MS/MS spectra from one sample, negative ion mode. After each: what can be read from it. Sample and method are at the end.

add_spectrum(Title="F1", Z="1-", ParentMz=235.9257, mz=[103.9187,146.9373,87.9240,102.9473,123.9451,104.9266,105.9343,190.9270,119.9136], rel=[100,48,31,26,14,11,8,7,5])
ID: Likely inorganic or metal-containing ion. Elutes at 54.8 min. Collision energy 30.

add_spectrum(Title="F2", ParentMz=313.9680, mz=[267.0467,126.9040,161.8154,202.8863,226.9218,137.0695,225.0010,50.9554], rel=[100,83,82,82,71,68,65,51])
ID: Likely inorganic or metal-containing ion. Elutes at 54.8 min. Collision energy 30.

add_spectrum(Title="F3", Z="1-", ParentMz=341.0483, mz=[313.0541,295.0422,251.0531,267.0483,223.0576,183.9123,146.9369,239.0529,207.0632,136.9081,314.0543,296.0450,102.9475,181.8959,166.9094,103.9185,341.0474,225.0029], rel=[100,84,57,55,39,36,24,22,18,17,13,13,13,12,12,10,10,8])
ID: Neutral losses: CO to 313.0541, C2H2O3 to 267.0483. Ranked ion formulas (unconfirmed): C9H13N2O12- (score 0.28, explains 51%). Elutes at 54.9 min. Collision energy 30.

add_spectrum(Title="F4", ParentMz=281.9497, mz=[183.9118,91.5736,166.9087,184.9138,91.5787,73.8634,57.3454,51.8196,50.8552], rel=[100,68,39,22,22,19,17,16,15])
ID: Likely inorganic or metal-containing ion. A better scan would help confirm this. Elutes at 54.9 min. Collision energy 30.

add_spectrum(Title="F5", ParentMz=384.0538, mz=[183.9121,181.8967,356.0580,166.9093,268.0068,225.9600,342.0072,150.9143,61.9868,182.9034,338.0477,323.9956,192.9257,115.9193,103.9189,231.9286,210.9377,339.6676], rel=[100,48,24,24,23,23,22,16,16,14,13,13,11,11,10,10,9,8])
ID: Likely inorganic or metal-containing ion. Elutes at 54.9 min. Collision energy 30.

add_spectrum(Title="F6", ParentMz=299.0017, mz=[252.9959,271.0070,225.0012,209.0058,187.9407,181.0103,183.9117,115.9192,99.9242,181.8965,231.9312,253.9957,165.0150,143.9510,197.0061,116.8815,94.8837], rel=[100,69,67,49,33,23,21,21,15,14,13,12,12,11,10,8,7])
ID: Neutral losses: CO to 271.0070, CH2O2 to 252.9959, C2H2O3 to 225.0012. Elutes at 55.0 min. Collision energy 30.

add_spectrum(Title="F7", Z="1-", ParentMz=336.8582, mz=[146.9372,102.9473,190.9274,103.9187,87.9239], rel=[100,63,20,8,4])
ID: Likely inorganic or metal-containing ion. Elutes at 55.0 min. Collision energy 30.

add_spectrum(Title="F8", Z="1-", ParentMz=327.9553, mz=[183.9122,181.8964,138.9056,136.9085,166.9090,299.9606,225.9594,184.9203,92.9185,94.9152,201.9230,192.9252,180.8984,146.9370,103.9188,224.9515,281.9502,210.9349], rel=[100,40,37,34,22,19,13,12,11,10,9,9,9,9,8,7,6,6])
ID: Likely inorganic or metal-containing ion. Elutes at 55.1 min. Collision energy 30.

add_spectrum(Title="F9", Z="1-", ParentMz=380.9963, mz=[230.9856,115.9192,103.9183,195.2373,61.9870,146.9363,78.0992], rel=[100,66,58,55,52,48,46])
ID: Likely inorganic or metal-containing ion. Elutes at 55.1 min. Collision energy 30.

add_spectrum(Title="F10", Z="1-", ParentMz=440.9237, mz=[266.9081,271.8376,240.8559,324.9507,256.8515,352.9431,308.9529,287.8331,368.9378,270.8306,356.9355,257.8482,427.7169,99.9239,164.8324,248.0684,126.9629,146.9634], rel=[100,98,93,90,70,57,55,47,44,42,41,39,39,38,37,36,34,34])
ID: Likely inorganic or metal-containing ion. Elutes at 55.3 min. Collision energy 30.

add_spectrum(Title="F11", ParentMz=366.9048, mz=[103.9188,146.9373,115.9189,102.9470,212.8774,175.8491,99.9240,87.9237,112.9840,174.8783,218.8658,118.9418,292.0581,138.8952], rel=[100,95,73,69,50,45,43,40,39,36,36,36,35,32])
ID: Likely inorganic or metal-containing ion. Elutes at 55.4 min. Collision energy 30.

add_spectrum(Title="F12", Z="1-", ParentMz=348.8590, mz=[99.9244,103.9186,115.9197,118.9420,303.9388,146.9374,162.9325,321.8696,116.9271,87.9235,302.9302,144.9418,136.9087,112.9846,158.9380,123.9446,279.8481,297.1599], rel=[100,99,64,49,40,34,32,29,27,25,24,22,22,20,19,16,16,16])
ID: Likely inorganic or metal-containing ion. Elutes at 55.4 min. Collision energy 30.

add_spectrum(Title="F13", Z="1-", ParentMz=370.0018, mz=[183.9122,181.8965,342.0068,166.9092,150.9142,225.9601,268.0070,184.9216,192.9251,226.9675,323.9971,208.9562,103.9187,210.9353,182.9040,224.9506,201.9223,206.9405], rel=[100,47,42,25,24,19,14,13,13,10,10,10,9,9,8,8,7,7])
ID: Likely inorganic or metal-containing ion. Elutes at 55.5 min. Collision energy 30.

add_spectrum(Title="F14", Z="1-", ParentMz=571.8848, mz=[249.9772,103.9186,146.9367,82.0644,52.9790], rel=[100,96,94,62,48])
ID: Likely inorganic or metal-containing ion. Elutes at 55.5 min. Collision energy 30.

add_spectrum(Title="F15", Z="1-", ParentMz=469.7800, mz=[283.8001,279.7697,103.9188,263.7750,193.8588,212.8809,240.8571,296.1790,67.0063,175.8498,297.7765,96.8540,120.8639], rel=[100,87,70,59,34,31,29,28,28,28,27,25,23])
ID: Likely inorganic or metal-containing ion. Elutes at 55.5 min. Collision energy 30.

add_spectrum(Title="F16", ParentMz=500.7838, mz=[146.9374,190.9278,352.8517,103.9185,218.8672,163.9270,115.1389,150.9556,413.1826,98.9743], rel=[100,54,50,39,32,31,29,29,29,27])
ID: Likely inorganic or metal-containing ion. Elutes at 55.5 min. Collision energy 30.

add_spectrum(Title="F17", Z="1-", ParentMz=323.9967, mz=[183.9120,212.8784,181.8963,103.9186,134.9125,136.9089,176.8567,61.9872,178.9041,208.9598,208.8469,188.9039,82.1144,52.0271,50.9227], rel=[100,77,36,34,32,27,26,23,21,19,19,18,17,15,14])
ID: Likely inorganic or metal-containing ion. Elutes at 55.5 min. Collision energy 30.

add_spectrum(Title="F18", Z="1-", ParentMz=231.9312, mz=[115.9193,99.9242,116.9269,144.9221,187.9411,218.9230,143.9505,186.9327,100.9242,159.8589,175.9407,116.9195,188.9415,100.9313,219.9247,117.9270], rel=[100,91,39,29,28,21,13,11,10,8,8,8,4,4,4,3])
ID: Likely inorganic or metal-containing ion. Elutes at 55.5 min. Collision energy 30.

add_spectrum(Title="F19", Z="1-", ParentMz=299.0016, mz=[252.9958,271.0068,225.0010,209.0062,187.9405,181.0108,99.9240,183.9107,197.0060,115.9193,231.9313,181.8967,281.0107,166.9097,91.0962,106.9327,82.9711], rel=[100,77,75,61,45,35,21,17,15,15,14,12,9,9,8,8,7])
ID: Neutral losses: CO to 271.0068, CH2O2 to 252.9958, C2H2O3 to 225.0010. Elutes at 55.6 min. Collision energy 30.

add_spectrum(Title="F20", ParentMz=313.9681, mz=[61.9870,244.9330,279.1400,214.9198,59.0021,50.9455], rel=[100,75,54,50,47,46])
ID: Likely inorganic or metal-containing ion. Elutes at 55.7 min. Collision energy 30.

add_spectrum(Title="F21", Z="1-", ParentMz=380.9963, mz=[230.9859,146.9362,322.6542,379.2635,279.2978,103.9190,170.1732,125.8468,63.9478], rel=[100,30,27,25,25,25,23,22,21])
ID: Likely inorganic or metal-containing ion. Elutes at 55.7 min. Collision energy 30.

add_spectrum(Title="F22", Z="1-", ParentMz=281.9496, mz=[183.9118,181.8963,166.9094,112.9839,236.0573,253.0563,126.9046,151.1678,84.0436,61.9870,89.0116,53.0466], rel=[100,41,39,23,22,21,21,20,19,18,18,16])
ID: Likely inorganic or metal-containing ion. Elutes at 55.7 min. Collision energy 30.

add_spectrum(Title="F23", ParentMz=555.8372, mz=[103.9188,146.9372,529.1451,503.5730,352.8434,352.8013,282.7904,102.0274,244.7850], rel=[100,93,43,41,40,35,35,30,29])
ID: Likely inorganic or metal-containing ion. Elutes at 55.8 min. Collision energy 30.

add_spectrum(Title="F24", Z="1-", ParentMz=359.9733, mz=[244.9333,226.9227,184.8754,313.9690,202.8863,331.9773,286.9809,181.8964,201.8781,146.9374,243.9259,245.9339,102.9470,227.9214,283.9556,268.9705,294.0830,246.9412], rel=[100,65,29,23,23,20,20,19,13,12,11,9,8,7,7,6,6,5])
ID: Likely inorganic or metal-containing ion. Elutes at 55.9 min. Collision energy 30.

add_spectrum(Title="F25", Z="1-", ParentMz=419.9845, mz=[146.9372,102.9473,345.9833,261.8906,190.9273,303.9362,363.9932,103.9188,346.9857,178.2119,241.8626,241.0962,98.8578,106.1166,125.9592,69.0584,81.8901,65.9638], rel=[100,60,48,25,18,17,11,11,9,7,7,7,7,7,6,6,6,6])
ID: Likely inorganic or metal-containing ion. Elutes at 55.9 min. Collision energy 30.

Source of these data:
Study organism: Reticulitermes speratus
Acquired on: Q Exactive
Sample: tissue: Soldier midgut content; organism: Reticulitermes speratus; isolate: SMC_MT552
